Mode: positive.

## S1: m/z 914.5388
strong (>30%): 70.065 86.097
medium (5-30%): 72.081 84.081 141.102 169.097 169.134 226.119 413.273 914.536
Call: By mass alone: 169.134 C9H17N2O+, 169.097 C8H13N2O2+, 141.102 C7H13N2O+, 86.097 C5H12N+, 84.081 C5H10N+, 72.081 C4H10N+, 70.065 C4H8N+. Commonly read as 86.097 (leucine or isoleucine immonium), 70.065 (proline immonium), though other structures fit. No confident formula. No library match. Observed at 4.5 min.

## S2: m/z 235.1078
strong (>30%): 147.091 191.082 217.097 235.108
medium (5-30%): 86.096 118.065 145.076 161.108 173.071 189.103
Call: Tentatively 4-(2-hydroxyethyl)-6,7-dimethyl-1H-quinoxaline-2,3-dione, Cc1cc2[nH]c(=O)c(=O)n(CCO)c2cc1C (C12H14N2O3, [M+H]+). Confidence 0.58. Observed at 4.6 min.
Possible structures for C12H14N2O3 [M+H]+ (probability): 0.58 4-(2-hydroxyethyl)-6,7-dimethyl-1H-quinoxaline-2,3-dione, Cc1cc2[nH]c(=O)c(=O)n(CCO)c2cc1C; 0.42 not listed
Annotated peaks: 118.065: C8H8N+; 145.076: C9H9N2+ loss of C3H6O3; 147.091: C9H11N2+ loss of C3H4O3; 161.108: C10H13N2+ loss of C2H2O3; 173.071: C10H9N2O+ loss of C2H6O2; 189.103: C11H13N2O+ loss of CH2O2; 191.082: C10H11N2O2+ loss of C2H4O; 217.097: C12H13N2O2+ loss of H2O; 235.108: C12H15N2O3+ (precursor)

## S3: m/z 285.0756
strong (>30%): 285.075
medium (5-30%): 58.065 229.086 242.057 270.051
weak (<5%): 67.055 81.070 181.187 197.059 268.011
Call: Ion C16H13O5+, likely [M+H]+ of C16H12O5; structure open. Observed at 5.3 min.

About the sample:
Species: Mus musculus
Mass spectrometer: Q Exactive
Study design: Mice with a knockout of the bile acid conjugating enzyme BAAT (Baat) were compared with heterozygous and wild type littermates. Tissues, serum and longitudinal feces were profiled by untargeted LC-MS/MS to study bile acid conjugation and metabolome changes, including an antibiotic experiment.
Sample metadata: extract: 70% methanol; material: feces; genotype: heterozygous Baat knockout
Study: BAAT knockout mouse metabolome
